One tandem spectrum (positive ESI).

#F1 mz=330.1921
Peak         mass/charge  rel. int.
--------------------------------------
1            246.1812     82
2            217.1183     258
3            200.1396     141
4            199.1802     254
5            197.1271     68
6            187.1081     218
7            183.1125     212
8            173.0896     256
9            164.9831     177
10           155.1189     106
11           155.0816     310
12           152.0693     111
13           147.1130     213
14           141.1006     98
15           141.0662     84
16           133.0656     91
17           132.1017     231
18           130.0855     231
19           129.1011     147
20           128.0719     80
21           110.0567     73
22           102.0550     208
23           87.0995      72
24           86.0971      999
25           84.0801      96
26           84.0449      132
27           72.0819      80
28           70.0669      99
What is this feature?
Formula candidates: C17H24N5O2+ (72% of fragment height). Small ions: 155.0816 C7H11N2O2+, 102.0550 C4H8NO2+, 86.0971 C5H12N+, 84.0801 C5H10N+, 84.0449 C4H6NO+. Elutes at 1.1 min.

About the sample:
Source given for the study: food metagenome
Acquired on: maXis
This injection: method: C18 reverse phase, positive ESI, maXis Impact HD; extract: methanol; material: supernatant from fermenting juice; strain: apple variety Ribston Pippen; time: day 18 of fermentation; latitude and longitude as deposited: 33.07 N, 116.59 W
Data set: GFOP - Food - Plate1-26;28
